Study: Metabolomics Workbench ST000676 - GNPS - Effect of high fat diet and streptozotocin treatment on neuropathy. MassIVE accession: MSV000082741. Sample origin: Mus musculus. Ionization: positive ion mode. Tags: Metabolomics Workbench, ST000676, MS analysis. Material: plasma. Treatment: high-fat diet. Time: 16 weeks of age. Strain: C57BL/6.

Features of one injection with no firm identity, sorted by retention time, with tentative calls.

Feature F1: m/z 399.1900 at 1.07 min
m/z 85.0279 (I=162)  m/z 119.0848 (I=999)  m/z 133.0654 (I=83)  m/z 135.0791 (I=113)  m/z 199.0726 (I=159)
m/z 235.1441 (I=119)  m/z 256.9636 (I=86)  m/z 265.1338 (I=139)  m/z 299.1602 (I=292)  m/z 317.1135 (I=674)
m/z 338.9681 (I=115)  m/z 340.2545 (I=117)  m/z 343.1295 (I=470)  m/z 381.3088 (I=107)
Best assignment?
Low-mass fragments fit 119.0848 C9H11+, 85.0279 C4H5O2+.

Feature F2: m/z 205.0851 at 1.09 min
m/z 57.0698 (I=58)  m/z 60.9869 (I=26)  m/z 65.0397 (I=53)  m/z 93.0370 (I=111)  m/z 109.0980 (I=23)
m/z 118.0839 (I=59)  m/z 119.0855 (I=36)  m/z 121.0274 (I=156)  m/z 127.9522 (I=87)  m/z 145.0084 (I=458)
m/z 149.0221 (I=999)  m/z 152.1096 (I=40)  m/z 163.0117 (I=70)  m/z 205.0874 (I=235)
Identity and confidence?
[M+H-H2O]+ of C12H14O4; best candidate, uncertain: Monobutyl phthalate, CCCCOC(=O)c1ccccc1C(=O)O. Likely class: Benzene and substituted derivatives. This scan alone may not settle the call.
Assigned peaks: 57.0698 C4H9+ | 121.0274 C7H5O2+ (C5H8O lost) | 149.0221 C8H5O3+ (C4H8 lost) | 205.0874 C12H13O3+ precursor
Candidates for C12H14O4 [M+H-H2O]+, with the chance of each: 0.52 Monobutyl phthalate, CCCCOC(=O)c1ccccc1C(=O)O | 0.48 not listed

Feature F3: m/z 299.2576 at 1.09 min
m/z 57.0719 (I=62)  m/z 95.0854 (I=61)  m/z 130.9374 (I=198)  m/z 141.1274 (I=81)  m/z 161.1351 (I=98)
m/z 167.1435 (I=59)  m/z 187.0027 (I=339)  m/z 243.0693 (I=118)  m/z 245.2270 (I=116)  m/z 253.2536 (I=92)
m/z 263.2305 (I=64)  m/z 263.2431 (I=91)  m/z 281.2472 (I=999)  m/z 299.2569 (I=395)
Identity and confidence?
Ion C18H35O3+, likely [M+H]+ of C18H34O3; structure open. This scan alone may not settle the call.
Assigned peaks: 95.0854 C7H11+ | 141.1274 C9H17O+ | 167.1435 C11H19O+ | 245.2270 C18H29+ (3 H2O lost) | 253.2536 C17H33O+ (CH2O2 lost) | 281.2472 C18H33O2+ (H2O lost) | 299.2569 C18H35O3+ precursor
Candidates for C18H34O3 [M+H]+, with the chance of each: 0.12 10-Oxooctadecanoic acid, CCCCCCCCC(=O)CCCCCCCCC(=O)O | 0.06 12-Oxooctadecanoic acid, CCCCCCC(=O)CCCCCCCCCCC(=O)O | 0.03 4-Oxooctadecanoic acid, CCCCCCCCCCCCCCC(=O)CCC(=O)O | 0.79 not listed

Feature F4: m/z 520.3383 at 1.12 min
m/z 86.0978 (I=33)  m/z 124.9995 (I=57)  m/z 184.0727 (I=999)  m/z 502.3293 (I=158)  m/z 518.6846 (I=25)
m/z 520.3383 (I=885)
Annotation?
Ion C26H51NO7P+, likely [M+H]+ of C26H50NO7P; structure open.
Assigned peaks: 124.9995 C2H6O4P+ | 184.0727 C5H15NO4P+ | 502.3293 C26H49NO6P+ (H2O lost) | 520.3383 C26H51NO7P+ precursor

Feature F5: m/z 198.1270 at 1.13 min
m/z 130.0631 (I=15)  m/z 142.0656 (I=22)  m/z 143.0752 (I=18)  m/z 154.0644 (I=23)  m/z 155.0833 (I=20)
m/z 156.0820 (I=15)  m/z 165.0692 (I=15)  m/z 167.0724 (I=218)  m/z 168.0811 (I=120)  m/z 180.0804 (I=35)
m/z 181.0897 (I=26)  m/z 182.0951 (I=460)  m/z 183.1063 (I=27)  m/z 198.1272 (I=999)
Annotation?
Ion C14H16N+, likely [M+H]+ of C14H15N; structure open.
Assigned peaks: 142.0656 C10H8N+ (C4H8 lost) | 154.0644 C11H8N+ (C3H8 lost) | 168.0811 C12H10N+ (C2H6 lost) | 182.0951 C13H12N+ (CH4 lost) | 198.1272 C14H16N+ precursor

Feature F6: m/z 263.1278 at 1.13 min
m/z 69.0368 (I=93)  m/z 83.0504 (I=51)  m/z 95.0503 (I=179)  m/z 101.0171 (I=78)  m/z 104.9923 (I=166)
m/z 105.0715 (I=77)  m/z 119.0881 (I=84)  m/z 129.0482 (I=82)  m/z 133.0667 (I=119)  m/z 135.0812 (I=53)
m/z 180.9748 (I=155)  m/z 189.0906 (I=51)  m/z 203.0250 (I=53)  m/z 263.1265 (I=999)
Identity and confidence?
Composition C15H19O4+; not identified further. This scan alone may not settle the call.

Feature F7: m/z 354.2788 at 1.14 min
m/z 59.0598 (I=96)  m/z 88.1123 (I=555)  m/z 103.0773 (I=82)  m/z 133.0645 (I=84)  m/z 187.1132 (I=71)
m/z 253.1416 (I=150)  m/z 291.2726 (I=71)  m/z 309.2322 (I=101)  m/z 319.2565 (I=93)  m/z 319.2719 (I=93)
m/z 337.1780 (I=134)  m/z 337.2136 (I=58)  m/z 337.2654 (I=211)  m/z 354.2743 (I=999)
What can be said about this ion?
Low-mass fragments fit 88.1123 C5H14N+, 59.0598 C2H7N2+.

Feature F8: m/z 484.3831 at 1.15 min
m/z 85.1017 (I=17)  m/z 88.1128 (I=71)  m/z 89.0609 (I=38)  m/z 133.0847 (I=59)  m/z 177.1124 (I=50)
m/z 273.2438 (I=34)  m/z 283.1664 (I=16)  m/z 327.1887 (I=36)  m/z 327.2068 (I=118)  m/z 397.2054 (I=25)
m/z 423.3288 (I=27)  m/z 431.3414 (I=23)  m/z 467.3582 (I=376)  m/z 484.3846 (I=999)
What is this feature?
[M+NH4]+ of C24H50O8; a weak lead is CCCCCCCCCCOCCOCCOCCOCCOCCOCCOCCO or something close to it.
Assigned peaks: 85.1017 C6H13+ | 133.0847 C6H13O3+ | 177.1124 C8H17O4+ | 423.3288 C22H47O7+ (C2H7NO lost) | 467.3582 C24H51O8+ (NH3 lost) | 484.3846 C24H54NO8+ precursor
Candidates for C24H50O8 [M+NH4]+, with the chance of each: 0.54 CCCCCCCCCCOCCOCCOCCOCCOCCOCCOCCO | 0.06 CC(C)CCCCCCCOCCOCCOCCOCCOCCOCCOCCO | 0.40 not listed

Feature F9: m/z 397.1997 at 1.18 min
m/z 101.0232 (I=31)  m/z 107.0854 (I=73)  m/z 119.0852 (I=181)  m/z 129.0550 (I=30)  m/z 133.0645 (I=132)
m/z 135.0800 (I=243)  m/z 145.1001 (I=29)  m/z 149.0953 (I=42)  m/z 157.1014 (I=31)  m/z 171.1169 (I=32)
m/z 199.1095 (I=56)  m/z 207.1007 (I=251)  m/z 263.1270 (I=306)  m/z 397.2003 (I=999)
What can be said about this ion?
Ion formula probably C24H29O5+.
Assigned peaks: 101.0232 C4H5O3+ | 107.0854 C8H11+ | 119.0852 C9H11+ | 129.0550 C6H9O3+ | 133.0645 C9H9O+ | 135.0800 C9H11O+ | 145.1001 C11H13+ | 149.0953 C10H13O+ | 157.1014 C12H13+ | 171.1169 C13H15+ | 207.1007 C12H15O3+ | 263.1270 C15H19O4+ | 397.2003 C24H29O5+ precursor
Candidates for C24H30O6 [M+H-H2O]+, with the chance of each: 0.10 Dimethyldibenzylidene sorbitol, Cc1ccc(C2OC3COC(c4ccc(C)c(C)c4)OC3C(C(O)CO)O2)cc1C | 0.03 Cc1cc(C)cc(C2OC3COC(c4cc(C)cc(C)c4)OC3C(C(O)CO)O2)c1 | 0.87 not listed

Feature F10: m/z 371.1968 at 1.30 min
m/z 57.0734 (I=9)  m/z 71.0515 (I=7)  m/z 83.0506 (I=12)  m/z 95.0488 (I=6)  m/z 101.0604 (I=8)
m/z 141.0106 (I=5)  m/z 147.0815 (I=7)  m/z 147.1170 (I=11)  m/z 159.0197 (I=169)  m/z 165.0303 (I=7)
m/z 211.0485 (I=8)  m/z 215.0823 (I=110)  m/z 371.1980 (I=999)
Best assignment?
Likely metal adduct ion.

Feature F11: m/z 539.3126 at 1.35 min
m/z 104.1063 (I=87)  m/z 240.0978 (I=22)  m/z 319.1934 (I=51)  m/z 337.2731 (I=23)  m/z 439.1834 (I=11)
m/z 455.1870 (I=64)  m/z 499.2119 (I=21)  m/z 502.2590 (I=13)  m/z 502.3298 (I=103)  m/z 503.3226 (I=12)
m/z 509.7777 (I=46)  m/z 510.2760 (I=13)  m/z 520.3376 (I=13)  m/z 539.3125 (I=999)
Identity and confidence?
Low-mass fragments fit 104.1063 C5H14NO+.

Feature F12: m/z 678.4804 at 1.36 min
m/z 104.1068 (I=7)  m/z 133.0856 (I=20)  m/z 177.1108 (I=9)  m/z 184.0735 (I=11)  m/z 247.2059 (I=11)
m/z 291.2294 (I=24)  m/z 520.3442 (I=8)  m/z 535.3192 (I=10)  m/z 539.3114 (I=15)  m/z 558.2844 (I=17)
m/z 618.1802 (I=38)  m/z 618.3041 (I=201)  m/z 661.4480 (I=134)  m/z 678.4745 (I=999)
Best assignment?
Composition C35H68NO11+; not identified further.

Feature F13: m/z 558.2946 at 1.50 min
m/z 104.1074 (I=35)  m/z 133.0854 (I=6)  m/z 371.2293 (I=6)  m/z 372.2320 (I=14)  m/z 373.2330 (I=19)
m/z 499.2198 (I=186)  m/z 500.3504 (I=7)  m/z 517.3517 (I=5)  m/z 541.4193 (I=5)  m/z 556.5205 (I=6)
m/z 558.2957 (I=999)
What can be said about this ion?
Tentatively the lipid LPC 18:2 (C26H50NO7P, [M+K]+). Another ion of the same compound would help confirm this.
Assigned peaks: 104.1074 C5H14NO+ | 499.2198 C23H41KO7P+ (C3H9N lost) | 558.2957 C26H50KNO7P+ precursor

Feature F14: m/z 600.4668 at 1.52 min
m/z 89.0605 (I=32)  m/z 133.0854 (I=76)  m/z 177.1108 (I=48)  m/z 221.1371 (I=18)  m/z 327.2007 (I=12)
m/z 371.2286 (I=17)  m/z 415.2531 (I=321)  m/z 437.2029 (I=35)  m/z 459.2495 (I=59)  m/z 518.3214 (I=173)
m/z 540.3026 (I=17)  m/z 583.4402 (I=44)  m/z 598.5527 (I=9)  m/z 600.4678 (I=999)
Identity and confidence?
[M+NH4]+ of C30H62O10; a weak lead is Polidocanol, CCCCCCCCCCCCOCCOCCOCCOCCOCCOCCOCCOCCOCCO or something close to it.
Assigned peaks: 89.0605 C4H9O2+ | 133.0854 C6H13O3+ | 177.1108 C8H17O4+ | 221.1371 C10H21O5+ | 371.2286 C16H35O9+ | 415.2531 C18H39O10+ | 583.4402 C30H63O10+ (NH3 lost) | 600.4678 C30H66NO10+ precursor
Candidates for C30H62O10 [M+NH4]+, with the chance of each: 0.66 Polidocanol, CCCCCCCCCCCCOCCOCCOCCOCCOCCOCCOCCOCCOCCO | 0.03 CCCCCCCCCCC(C)OCCOCCOCCOCCOCCOCCOCCOCCOCCO (in silico) | 0.31 not listed

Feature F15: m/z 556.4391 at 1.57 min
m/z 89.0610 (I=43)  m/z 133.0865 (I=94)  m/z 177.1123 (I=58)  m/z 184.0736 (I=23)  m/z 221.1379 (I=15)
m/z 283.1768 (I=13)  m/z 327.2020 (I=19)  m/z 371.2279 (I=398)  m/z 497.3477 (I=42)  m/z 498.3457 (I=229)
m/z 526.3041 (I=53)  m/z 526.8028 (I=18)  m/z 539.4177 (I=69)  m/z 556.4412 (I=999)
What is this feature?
[M+NH4]+ of C28H58O9; a weak lead is Octaethylene glycol monododecyl ether, CCCCCCCCCCCCOCCOCCOCCOCCOCCOCCOCCOCCO or something close to it. Likely class: Organooxygen compounds.
Assigned peaks: 133.0865 C6H13O3+ | 177.1123 C8H17O4+ | 327.2020 C14H31O8+ | 371.2279 C16H35O9+ | 539.4177 C28H59O9+ (NH3 lost) | 556.4412 C28H62NO9+ precursor
Candidates for C28H58O9 [M+NH4]+, with the chance of each: 0.57 Octaethylene glycol monododecyl ether, CCCCCCCCCCCCOCCOCCOCCOCCOCCOCCOCCOCCO | 0.03 CCCCCCCCCCC(C)OCCOCCOCCOCCOCCOCCOCCOCCO (in silico) | 0.40 not listed
